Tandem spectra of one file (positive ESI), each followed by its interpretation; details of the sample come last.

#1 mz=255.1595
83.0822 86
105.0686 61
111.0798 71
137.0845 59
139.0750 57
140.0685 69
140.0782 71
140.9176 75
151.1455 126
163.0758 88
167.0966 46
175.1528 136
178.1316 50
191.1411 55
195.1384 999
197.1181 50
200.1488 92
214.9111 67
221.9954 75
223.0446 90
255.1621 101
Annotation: Mass differences fit C2H4O2 to 195.1384. C14H23O4+; most likely C14H22O4 as [M+H]+. No structure assigned. A better scan would help confirm this. (p = 0.73). It comes off at 219 s.

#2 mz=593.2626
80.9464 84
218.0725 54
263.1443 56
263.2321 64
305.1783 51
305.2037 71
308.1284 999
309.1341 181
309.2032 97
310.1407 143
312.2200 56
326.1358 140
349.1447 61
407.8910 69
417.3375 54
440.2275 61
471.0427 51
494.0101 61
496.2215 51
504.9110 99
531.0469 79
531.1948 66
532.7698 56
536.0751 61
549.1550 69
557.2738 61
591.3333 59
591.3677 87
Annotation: Ion formula C34H38N2NaO6+; adduct and structure open. A better scan would help confirm this. (p = 0.94). It comes off at 236 s.

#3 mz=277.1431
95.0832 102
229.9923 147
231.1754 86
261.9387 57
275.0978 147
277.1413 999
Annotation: Ion formula probably C14H22NaO4+. This ion alone may not settle the call. It comes off at 218 s.

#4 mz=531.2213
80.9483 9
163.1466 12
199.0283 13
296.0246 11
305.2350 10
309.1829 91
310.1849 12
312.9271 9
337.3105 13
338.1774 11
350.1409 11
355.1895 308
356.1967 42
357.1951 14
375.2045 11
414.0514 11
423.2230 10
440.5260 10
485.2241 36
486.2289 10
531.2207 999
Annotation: Mass differences fit C6H8O6 to 355.1895. C26H36NaO10+; most likely C26H36O10 as [M+Na]+. No structure assigned. (p = 0.82). It comes off at 228 s.

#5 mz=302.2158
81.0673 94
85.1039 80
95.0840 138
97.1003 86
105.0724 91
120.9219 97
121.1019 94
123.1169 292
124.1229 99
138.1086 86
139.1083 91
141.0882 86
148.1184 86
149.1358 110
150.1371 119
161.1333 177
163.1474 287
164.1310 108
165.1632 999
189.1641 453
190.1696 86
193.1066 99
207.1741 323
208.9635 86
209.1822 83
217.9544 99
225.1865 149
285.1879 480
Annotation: Mass differences fit NH3 to 285.1879. Ion formula C16H32NO2S+; adduct and structure open. A better scan would help confirm this. (p = 0.95). It comes off at 224 s.

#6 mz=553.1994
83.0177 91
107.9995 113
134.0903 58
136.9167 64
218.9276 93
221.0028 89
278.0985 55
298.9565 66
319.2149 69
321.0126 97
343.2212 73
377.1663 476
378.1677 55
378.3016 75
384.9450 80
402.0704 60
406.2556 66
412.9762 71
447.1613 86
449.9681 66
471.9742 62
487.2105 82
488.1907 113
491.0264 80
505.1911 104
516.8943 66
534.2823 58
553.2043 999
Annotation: Mass differences fit CH4S to 505.1911, C6H8O6 to 377.1663. It comes off at 228 s.

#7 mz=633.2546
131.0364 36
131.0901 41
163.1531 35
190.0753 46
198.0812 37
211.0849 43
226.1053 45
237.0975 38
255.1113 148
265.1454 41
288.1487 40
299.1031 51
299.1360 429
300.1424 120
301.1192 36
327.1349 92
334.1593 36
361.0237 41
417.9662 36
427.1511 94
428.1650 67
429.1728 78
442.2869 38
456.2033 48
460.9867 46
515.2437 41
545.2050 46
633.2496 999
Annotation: Ion formula probably C33H37N4O9+. This spectrum alone may not be enough to confirm it. (p = 0.62). It comes off at 222 s.

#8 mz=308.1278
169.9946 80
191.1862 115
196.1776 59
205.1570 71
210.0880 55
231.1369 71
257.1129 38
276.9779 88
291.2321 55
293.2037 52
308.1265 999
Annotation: Ion formula C17H19NNaO3+; adduct and structure open. This ion alone may not settle the call. It comes off at 235 s.

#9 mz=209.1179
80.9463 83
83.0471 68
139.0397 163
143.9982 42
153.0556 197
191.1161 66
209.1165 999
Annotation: Mass differences fit C4H8 to 153.0556. C12H17O3+; most likely C12H16O3 as [M+H]+. No structure assigned. (p = 0.83). It comes off at 230 s.
Possible structures for C12H16O3 [M+H]+ (probability): Primin, CCCCCC1=CC(=O)C=C(OC)C1=O: 0.31; 5-[(E)-hex-1-enyl]benzene-1,2,4-triol, CCCCC=Cc1cc(O)c(O)cc1O: 0.03; none of these: 0.66

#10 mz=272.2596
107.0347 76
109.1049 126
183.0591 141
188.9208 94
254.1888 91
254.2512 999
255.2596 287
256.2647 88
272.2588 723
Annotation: Ion formula probably C16H34NO2+. It comes off at 225 s.

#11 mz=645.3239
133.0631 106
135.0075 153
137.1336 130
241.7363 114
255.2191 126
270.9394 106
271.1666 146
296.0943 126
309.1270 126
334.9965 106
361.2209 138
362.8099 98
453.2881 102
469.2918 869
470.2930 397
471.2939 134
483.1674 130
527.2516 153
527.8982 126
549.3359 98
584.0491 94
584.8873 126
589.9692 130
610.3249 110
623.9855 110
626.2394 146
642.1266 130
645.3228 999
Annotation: Mass differences fit C6H8O6 to 469.2918. Ion formula probably C33H50NaO11+. (p = 0.60). It comes off at 237 s.

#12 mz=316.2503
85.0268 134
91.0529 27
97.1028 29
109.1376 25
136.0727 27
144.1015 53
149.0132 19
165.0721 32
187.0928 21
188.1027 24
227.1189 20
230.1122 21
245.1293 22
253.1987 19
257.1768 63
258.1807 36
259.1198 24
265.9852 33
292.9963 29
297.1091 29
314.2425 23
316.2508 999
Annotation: Mass differences fit C3H9N to 257.1768. Fragment formulas: 257.1768 C14H25O4+, 144.1015 C7H14NO2+, 97.1028 C7H13+, 85.0268 C4H5O2+. Ion formula probably C17H34NO4+. Likely class: Fatty Acyls. (p = 0.55). It comes off at 210 s.

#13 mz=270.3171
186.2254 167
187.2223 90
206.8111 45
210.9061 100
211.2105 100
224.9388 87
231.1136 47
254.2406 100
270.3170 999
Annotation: Ion formula C18H40N+; adduct and structure open. A better scan would help confirm this. It comes off at 244 s.

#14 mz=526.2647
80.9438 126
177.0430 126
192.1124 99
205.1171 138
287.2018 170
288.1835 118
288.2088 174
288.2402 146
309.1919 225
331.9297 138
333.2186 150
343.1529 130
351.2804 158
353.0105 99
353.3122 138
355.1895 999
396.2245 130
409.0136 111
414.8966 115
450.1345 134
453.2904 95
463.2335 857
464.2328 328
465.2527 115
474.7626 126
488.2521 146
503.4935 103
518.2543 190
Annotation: Ion formula probably C26H40NO10+. This ion alone may not settle the call. (p = 0.78). It comes off at 228 s.

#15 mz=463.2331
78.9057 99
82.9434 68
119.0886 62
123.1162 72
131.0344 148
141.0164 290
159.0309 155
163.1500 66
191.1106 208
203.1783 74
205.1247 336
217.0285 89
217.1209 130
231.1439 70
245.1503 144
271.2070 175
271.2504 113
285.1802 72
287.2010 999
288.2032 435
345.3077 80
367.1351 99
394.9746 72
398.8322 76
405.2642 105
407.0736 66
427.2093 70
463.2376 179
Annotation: Mass differences fit C6H8O6 to 287.2010. Ion formula probably C25H35O8+. A better scan would help confirm this. (p = 0.77). It comes off at 229 s.

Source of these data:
Source: Homo sapiens
Instrument: maXis
Preparation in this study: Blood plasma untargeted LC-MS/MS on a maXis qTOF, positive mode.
Method: LC-MS/MS positive mode maXis
Material: blood plasma
Treatment: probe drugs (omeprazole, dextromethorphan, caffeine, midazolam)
Time: 030 min after dosing
Clinical group: after antibiotics
Study: INN - Drug Metabolism Blood
Tags: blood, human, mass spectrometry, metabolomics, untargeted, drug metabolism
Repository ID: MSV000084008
